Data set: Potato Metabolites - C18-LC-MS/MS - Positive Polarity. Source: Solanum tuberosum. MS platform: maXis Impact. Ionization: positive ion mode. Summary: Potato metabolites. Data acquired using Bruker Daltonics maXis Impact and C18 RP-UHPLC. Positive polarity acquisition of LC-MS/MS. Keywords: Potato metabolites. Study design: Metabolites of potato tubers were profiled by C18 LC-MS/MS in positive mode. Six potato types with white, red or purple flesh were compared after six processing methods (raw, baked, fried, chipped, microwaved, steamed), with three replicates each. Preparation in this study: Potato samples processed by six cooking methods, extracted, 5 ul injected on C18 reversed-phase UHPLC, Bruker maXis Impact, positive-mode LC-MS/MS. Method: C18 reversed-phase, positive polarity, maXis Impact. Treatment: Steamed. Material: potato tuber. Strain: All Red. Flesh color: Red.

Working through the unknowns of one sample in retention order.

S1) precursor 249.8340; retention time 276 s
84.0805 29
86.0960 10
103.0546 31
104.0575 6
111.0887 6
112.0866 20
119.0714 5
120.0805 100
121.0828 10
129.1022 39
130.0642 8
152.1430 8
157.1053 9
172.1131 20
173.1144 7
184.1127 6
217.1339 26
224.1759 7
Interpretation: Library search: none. No confident formula.

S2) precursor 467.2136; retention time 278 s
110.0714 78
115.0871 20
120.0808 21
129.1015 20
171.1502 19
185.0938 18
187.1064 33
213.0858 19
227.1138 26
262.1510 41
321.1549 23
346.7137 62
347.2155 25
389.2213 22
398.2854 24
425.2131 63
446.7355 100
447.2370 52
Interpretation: C21H31N4O8+; most likely C21H30N4O8 as [M+H]+. No structure assigned. A better scan would help confirm this. Estimated probability 0.93.
Structure candidates for C21H30N4O8 [M+H]+, most likely first: CC(C)C(NC(=O)C(N)CC(=O)O)C(=O)NC(CO)C(=O)NC(Cc1ccccc1)C(=O)O (in silico), p=0.15 | other, p=0.85
Fragment ions: 110.0714 = C5H8N3+ | 115.0871 = C5H11N2O+ | 171.1502 = C9H19N2O+ | 187.1064 = C8H15N2O3+ | 213.0858 = C9H13N2O4+ | 321.1549 = C15H21N4O4+ (loss of C6H10O4) | 389.2213 = C20H29N4O4+ (loss of CH2O4)

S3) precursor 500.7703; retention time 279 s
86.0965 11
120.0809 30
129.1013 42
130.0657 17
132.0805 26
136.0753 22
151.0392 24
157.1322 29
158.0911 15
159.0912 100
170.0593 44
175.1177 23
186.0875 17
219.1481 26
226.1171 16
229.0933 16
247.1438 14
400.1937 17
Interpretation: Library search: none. No confident formula. By mass alone: 132.0805 C9H10N+, 130.0657 C9H8N+, 86.0965 C5H12N+.

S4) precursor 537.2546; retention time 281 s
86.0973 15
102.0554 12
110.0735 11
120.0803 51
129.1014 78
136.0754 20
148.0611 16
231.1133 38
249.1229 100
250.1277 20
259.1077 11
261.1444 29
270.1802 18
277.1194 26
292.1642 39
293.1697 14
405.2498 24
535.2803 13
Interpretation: C25H37N4O9+; most likely C25H36N4O9 as [M+H]+. No structure assigned. Estimated probability 0.76.
Fragment ions: 86.0973 = C5H12N+ | 102.0554 = C4H8NO2+ | 136.0754 = C8H10NO+ | 148.0611 = C5H10NO4+ | 231.1133 = C13H15N2O2+ | 249.1229 = C13H17N2O3+ | 259.1077 = C14H15N2O3+ | 261.1444 = C11H21N2O5+ | 270.1802 = C13H24N3O3+ | 277.1194 = C14H17N2O4+ | 292.1642 = C15H22N3O3+

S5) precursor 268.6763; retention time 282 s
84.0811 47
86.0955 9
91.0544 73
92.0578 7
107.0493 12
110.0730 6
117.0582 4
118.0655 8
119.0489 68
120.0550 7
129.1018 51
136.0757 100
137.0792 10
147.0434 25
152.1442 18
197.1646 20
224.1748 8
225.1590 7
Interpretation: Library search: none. No confident formula.

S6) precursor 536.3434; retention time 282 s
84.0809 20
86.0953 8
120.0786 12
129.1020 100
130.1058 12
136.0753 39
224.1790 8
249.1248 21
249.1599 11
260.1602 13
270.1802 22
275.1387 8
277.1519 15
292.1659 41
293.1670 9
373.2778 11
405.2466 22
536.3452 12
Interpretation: C27H46N5O6+; most likely C27H45N5O6 as [M+H]+. No structure assigned. Estimated probability 0.81.
Fragment ions: 84.0809 = C5H10N+ | 86.0953 = C5H12N+ | 136.0753 = C8H10NO+ | 249.1248 = C13H17N2O3+ | 249.1599 = C14H21N2O2+ | 260.1602 = C11H22N3O4+ | 270.1802 = C13H24N3O3+ | 275.1387 = C15H19N2O3+ | 292.1659 = C15H22N3O3+ | 373.2778 = C18H37N4O4+ (loss of C9H9NO2) | 405.2466 = C21H33N4O4+ (loss of C6H13NO2) | 536.3452 = C27H46N5O6+ precursor

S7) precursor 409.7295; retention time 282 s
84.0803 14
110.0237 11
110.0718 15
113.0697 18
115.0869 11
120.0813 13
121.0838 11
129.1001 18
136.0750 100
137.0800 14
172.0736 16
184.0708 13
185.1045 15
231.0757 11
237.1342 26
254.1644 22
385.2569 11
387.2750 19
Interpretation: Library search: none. No confident formula. By mass alone: 115.0869 C5H11N2O+, 110.0237 C5H4NO2+, 84.0803 C5H10N+.

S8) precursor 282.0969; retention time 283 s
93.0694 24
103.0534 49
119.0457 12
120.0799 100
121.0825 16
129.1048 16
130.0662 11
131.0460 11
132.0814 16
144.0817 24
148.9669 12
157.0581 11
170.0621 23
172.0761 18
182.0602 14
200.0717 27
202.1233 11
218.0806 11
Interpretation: Tentative composition C13H16NO6+. Estimated probability 0.80.
Structure candidates for C13H15NO6 [M+H]+, most likely first: 2-[[2-(carboxymethoxy)acetyl]amino]-3-phenylpropanoic acid, O=C(O)COCC(=O)NC(Cc1ccccc1)C(=O)O, p=0.13 | O=C(O)CC(O)C(=O)NC(Cc1ccccc1)C(=O)O (in silico), p=0.11 | O=C(O)COC(=O)C(Cc1ccccc1)NC(=O)CO, p=0.03 | other, p=0.73
Fragment ions: 93.0694 = C7H9+ (loss of C6H7NO6) | 103.0534 = C8H7+ (loss of C5H9NO6) | 130.0662 = C9H8N+ (loss of C4H8O6) | 132.0814 = C9H10N+ (loss of C4H6O6) | 144.0817 = C10H10N+ (loss of C3H6O6) | 172.0761 = C11H10NO+ (loss of C2H6O5) | 182.0602 = C12H8NO+ (loss of CH8O5) | 200.0717 = C12H10NO2+ (loss of CH6O4) | 218.0806 = C12H12NO3+ (loss of CH2O2 + H2O)
